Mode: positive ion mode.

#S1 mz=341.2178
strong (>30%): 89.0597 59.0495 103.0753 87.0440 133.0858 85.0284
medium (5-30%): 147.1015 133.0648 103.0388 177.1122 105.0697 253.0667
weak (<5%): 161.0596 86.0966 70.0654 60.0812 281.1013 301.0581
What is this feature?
[M+H]+ of C15H32O8; best candidate, uncertain: COCCOCCOCCOCCOCCOCCOCCO. Likely class: Organooxygen compounds. Elutes at 2.7 min.
Chance of each structure for C15H32O8 [M+H]+: COCCOCCOCCOCCOCCOCCOCCO (0.63); none of these (0.37)
Assigned peaks: 59.0495 = C3H7O+; 85.0284 = C4H5O2+; 87.0440 = C4H7O2+; 89.0597 = C4H9O2+; 103.0388 = C4H7O3+; 103.0753 = C5H11O2+; 105.0697 = C8H9+; 133.0648 = C9H9O+; 147.1015 = C7H15O3+ loss of C8H18O5; 161.0596 = C10H9O2+ loss of C5H24O6; 177.1122 = C8H17O4+ loss of C7H16O4

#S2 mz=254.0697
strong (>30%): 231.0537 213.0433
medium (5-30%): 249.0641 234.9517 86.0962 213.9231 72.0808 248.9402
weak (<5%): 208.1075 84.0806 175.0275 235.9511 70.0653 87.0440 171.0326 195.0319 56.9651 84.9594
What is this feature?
Reads as metal adduct ion. Elutes at 2.7 min.

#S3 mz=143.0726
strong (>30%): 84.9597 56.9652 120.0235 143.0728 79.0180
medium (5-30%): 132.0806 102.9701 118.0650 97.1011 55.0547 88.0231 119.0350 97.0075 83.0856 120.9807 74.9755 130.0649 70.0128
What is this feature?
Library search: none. No confident formula. Fragments with one fitting formula: 130.0649 C9H8N+, 55.0547 C4H7+. Elutes at 2.7 min.

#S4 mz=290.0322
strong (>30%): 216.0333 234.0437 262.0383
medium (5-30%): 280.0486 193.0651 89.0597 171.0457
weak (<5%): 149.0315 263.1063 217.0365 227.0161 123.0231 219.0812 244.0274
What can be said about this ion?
Probably not a sample metabolite as such: calcium adduct ion, CaC12H12NO5+. Elutes at 2.7 min.

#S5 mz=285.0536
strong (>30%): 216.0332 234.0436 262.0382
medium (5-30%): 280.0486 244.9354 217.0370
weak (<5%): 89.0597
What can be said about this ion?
Probably not a sample metabolite as such: calcium adduct ion, CaC13H13N2O3+. Elutes at 2.7 min.

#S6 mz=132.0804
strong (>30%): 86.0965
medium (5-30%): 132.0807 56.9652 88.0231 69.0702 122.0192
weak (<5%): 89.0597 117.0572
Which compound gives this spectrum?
The ion is C9H10N+. May be an in-source fragment. Some main peaks are unassigned, so the spectrum may be mixed. Elutes at 2.7 min.

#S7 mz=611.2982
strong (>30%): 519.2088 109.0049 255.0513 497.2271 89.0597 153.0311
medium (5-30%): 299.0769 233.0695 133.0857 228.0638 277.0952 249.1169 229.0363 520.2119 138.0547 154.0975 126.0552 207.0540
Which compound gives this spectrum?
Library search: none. No confident formula. Fragments with one fitting formula: 126.0552 C6H8NO2+, 89.0597 C4H9O2+. Commonly read as 89.0597 (polyethylene glycol unit), though other structures fit. Elutes at 2.7 min.

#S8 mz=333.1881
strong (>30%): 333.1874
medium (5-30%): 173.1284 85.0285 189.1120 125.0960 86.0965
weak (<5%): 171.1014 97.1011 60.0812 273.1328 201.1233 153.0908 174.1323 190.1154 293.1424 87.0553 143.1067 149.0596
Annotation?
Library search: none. No confident formula. Fragments with one fitting formula: 173.1284 C8H17N2O2+, 143.1067 C8H15O2+, 125.0960 C8H13O+, 97.1011 C7H13+, 87.0553 C3H7N2O+, 86.0965 C5H12N+, 85.0285 C4H5O2+, 60.0812 C3H10N+. Commonly read as 86.0965 (leucine or isoleucine immonium), 85.0285 (the acylcarnitine marker), though other structures fit. Elutes at 2.8 min.

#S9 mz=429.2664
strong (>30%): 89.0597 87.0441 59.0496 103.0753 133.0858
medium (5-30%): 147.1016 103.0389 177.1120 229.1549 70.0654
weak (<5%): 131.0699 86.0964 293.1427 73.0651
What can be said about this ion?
[M+H]+ of C19H40O10; best candidate, uncertain: nonaethylene glycol monomethyl ether, COCCOCCOCCOCCOCCOCCOCCOCCOCCO. Likely class: Organooxygen compounds. Elutes at 3.0 min.
Chance of each structure for C19H40O10 [M+H]+: nonaethylene glycol monomethyl ether, COCCOCCOCCOCCOCCOCCOCCOCCOCCO (0.51); none of these (0.49)
Assigned peaks: 59.0496 = C3H7O+; 87.0441 = C4H7O2+; 89.0597 = C4H9O2+; 103.0389 = C4H7O3+; 103.0753 = C5H11O2+; 131.0699 = C6H11O3+; 147.1016 = C7H15O3+; 177.1120 = C8H17O4+

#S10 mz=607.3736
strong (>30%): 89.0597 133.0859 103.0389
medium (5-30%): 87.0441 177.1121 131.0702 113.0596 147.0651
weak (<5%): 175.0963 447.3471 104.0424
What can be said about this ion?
Best ion formula, uncertain: C26H56NO14+. The selected precursor is its M+1 isotope peak. Elutes at 3.0 min.

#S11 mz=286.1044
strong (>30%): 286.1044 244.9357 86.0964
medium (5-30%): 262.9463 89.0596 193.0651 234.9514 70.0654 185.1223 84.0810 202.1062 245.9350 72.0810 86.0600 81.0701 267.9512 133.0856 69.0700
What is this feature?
The ion is C14H17NNaO4+. This ion alone may not settle the call. Elutes at 3.0 min.

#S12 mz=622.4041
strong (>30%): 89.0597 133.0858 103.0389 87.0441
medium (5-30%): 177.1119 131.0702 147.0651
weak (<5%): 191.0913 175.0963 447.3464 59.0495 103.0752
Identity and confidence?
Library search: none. Candidate ion formulas, none certain: C33H56N3O8+ 0.21; C31H61NO9P+ 0.09. Fragments with one fitting formula: 131.0702 C6H11O3+, 103.0389 C4H7O3+, 89.0597 C4H9O2+, 87.0441 C4H7O2+. Commonly read as 89.0597 (polyethylene glycol unit), though other structures fit. Elutes at 3.0 min.

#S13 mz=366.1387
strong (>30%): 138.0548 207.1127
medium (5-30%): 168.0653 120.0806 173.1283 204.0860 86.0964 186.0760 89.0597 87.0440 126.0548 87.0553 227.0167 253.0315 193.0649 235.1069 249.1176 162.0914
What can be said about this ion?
Likely formula C14H23NO10 ([M+H]+, ion C14H24NO10+). Likely class: Organooxygen compounds. Elutes at 3.0 min.
Chance of each structure for C14H25NO11 [M+H-H2O]+: Gal.beta.1-4GlcNAc, CC(=O)NC1C(O)OC(CO)C(OC2OC(CO)C(O)C(O)C2O)C1O (0.10); Glycan Lacto-N-biose, CC(=O)NC1C(O)OC(CO)C(O)C1OC1OC(CO)C(O)C(O)C1O (0.07); beta-GlcpNAc-(1->6)-Galp, CC(=O)NC1C(OCC2OC(O)C(O)C(O)C2O)OC(CO)C(O)C1O (0.04); none of these (0.79)
Assigned peaks: 86.0964 = C5H12N+; 87.0440 = C4H7O2+; 89.0597 = C4H9O2+; 120.0806 = C8H10N+; 126.0548 = C6H8NO2+; 138.0548 = C7H8NO2+; 162.0914 = C10H12NO+; 168.0653 = C8H10NO3+ loss of C6H14O7; 186.0760 = C8H12NO4+ loss of C6H12O6; 204.0860 = C8H14NO5+ loss of C6H10O5

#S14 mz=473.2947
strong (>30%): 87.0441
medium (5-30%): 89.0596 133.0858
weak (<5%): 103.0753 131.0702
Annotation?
[M+H]+ of C21H44O11; best candidate, uncertain: COCCOCCOCCOCCOCCOCCOCCOCCOCCOCCO. Elutes at 3.1 min.
Chance of each structure for C21H44O11 [M+H]+: COCCOCCOCCOCCOCCOCCOCCOCCOCCOCCO (0.64); none of these (0.36)
Assigned peaks: 87.0441 = C4H7O2+; 89.0596 = C4H9O2+

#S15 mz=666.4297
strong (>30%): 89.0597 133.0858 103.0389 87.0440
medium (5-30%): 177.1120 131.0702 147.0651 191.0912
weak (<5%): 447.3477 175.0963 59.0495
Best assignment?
Likely formula C29H60O15 ([M+NH4]+, ion C29H64NO15+). Likely class: Organooxygen compounds. Elutes at 3.1 min.
Chance of each structure for C29H60O15 [M+NH4]+: COCCOCCOCCOCCOCCOCCOCCOCCOCCOCCOCCOCCOCCOCCO (0.16); OCCOCCOCCOCCOCCOCCOCCCOCCOCCOCCOCCOCCOCCOCCO (in silico) (0.06); none of these (0.78)
Assigned peaks: 87.0440 = C4H7O2+; 89.0597 = C4H9O2+; 103.0389 = C4H7O3+; 131.0702 = C6H11O3+; 147.0651 = C6H11O4+; 177.1120 = C8H17O4+; 191.0912 = C8H15O5+

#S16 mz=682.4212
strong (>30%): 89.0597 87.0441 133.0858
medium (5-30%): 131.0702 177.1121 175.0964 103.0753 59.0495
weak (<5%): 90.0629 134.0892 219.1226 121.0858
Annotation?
Likely formula C29H60O16 ([M+NH4]+, ion C29H64NO16+). Elutes at 3.2 min.
Assigned peaks: 59.0495 = C3H7O+; 87.0441 = C4H7O2+; 89.0597 = C4H9O2+; 103.0753 = C5H11O2+; 131.0702 = C6H11O3+; 175.0964 = C8H15O4+; 177.1121 = C8H17O4+

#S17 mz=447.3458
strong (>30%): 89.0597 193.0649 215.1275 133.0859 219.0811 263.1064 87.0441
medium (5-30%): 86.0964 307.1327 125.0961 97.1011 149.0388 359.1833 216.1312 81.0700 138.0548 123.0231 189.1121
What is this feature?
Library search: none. No confident formula. Fragments with one fitting formula: 138.0548 C7H8NO2+, 125.0961 C8H13O+, 97.1011 C7H13+, 89.0597 C4H9O2+, 87.0441 C4H7O2+, 86.0964 C5H12N+, 81.0700 C6H9+. Commonly read as 89.0597 (polyethylene glycol unit), 86.0964 (leucine or isoleucine immonium), though other structures fit. Elutes at 3.2 min.

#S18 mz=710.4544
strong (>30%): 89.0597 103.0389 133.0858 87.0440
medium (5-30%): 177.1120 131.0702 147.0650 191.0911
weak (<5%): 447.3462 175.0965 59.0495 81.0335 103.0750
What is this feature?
Likely formula C31H64O16 ([M+NH4]+, ion C31H68NO16+). Likely class: Organooxygen compounds. Elutes at 3.2 min.
Chance of each structure for C31H64O16 [M+NH4]+: COCCOCCOCCOCCOCCOCCOCCOCCOCCOCCOCCOCCOCCOCCOCCO (0.15); OCCOCCOCCOCCOCCOCCOCCCOCCOCCOCCOCCOCCOCCOCCOCCO (in silico) (0.03); CC(COCCOCCOCCOCCOCCOCCOCCO)OCCOCCOCCOCCOCCOCCOCCO (in silico) (0.03); OCCOCCOCCOCCOCCOCCOCCOCCCOCCOCCOCCOCCOCCOCCOCCO (in silico) (0.03); none of these (0.76)
Assigned peaks: 87.0440 = C4H7O2+; 89.0597 = C4H9O2+; 103.0389 = C4H7O3+; 131.0702 = C6H11O3+; 147.0650 = C6H11O4+; 177.1120 = C8H17O4+; 191.0911 = C8H15O5+

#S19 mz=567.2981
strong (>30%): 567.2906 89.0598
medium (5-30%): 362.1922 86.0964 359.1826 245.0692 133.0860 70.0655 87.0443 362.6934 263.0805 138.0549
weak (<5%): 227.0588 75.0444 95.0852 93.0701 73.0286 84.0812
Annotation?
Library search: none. No confident formula. Fragments with one fitting formula: 138.0549 C7H8NO2+, 95.0852 C7H11+, 93.0701 C7H9+, 89.0598 C4H9O2+, 87.0443 C4H7O2+, 86.0964 C5H12N+, 84.0812 C5H10N+, 75.0444 C3H7O2+, 73.0286 C3H5O2+, 70.0655 C4H8N+. Commonly read as 89.0598 (polyethylene glycol unit), 86.0964 (leucine or isoleucine immonium), 70.0655 (proline immonium), though other structures fit. Elutes at 3.2 min.

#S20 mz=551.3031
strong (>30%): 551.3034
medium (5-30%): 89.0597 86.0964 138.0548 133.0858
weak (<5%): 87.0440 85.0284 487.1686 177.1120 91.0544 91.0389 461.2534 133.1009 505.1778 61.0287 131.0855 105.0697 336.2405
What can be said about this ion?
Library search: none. No confident formula. Fragments with one fitting formula: 131.0855 C10H11+, 105.0697 C8H9+, 91.0544 C7H7+, 91.0389 C3H7O3+, 89.0597 C4H9O2+, 87.0440 C4H7O2+, 86.0964 C5H12N+, 85.0284 C4H5O2+, 61.0287 C2H5O2+. Commonly read as 91.0544 (benzyl or tropylium), 89.0597 (polyethylene glycol unit), 86.0964 (leucine or isoleucine immonium), though other structures fit. Elutes at 3.3 min.

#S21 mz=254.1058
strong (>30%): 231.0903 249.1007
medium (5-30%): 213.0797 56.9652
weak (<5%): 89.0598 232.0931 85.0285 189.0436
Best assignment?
Reads as metal adduct ion. Elutes at 3.3 min.

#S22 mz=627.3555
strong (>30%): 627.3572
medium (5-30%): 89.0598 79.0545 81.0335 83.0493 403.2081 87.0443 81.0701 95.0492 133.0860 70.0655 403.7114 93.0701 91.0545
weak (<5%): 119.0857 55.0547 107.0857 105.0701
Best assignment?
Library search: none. No confident formula. Fragments with one fitting formula: 119.0857 C9H11+, 107.0857 C8H11+, 105.0701 C8H9+, 95.0492 C6H7O+, 93.0701 C7H9+, 91.0545 C7H7+, 89.0598 C4H9O2+, 87.0443 C4H7O2+, 83.0493 C5H7O+, 81.0701 C6H9+, 81.0335 C5H5O+, 79.0545 C6H7+, 70.0655 C4H8N+, 55.0547 C4H7+. Commonly read as 91.0545 (benzyl or tropylium), 89.0598 (polyethylene glycol unit), 70.0655 (proline immonium), though other structures fit. Elutes at 3.3 min.

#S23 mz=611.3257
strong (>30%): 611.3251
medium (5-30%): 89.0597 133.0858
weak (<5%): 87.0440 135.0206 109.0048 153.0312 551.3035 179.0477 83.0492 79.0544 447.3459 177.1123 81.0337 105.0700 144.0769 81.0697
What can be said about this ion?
Likely formula C26H52O14 ([M+Na]+, ion C26H52NaO14+). This ion alone may not settle the call. Elutes at 3.4 min.
Assigned peaks: 79.0544 = C6H7+; 81.0337 = C5H5O+; 81.0697 = C6H9+; 83.0492 = C5H7O+; 87.0440 = C4H7O2+; 89.0597 = C4H9O2+; 105.0700 = C8H9+; 177.1123 = C8H17O4+; 551.3035 = C24H48NaO12+ loss of C2H4O2; 611.3251 = C26H52NaO14+ (precursor)

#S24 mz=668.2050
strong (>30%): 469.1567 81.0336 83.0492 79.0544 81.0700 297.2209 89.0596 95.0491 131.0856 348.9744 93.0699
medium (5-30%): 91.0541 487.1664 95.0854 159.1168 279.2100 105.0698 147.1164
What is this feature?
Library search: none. Candidate ion formulas, none certain: C23H42NO19S+ 0.85. Top candidate: [M+H]+ of C23H41NO19S. Under C23H42NO19S+: main product ions: 487.1664 C18H31O15+, 348.9744 C3H9O19+, 297.2209 C21H29O+, 279.2100 C21H27+, 159.1168 C12H15+, 147.1164 C11H15+, 131.0856 C10H11+, 105.0698 C8H9+, 95.0854 C7H11+, 95.0491 C6H7O+, 93.0699 C7H9+, 91.0541 C7H7+, 89.0596 C4H9O2+, 83.0492 C5H7O+, 81.0700 C6H9+, 81.0336 C5H5O+, 79.0544 C6H7+. Elutes at 3.4 min.

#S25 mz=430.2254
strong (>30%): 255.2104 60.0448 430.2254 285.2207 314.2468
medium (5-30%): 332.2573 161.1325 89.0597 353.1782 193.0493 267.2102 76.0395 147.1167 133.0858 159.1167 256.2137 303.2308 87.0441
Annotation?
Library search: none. Candidate ion formulas, none certain: C21H36NO6S+ 0.46. Fragments with one fitting formula: 161.1325 C12H17+, 159.1167 C12H15+, 147.1167 C11H15+, 89.0597 C4H9O2+, 87.0441 C4H7O2+, 76.0395 C2H6NO2+, 60.0448 C2H6NO+. Elutes at 3.5 min.

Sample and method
Sample origin: Homo sapiens
Acquired on: Q Exactive
Study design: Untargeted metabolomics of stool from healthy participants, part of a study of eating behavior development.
Extract: ethanol-water (9:1)
Method: C18 RP-UHPLC, Q Exactive, positive mode
Clinical group: healthy
Material: stool
Dataset: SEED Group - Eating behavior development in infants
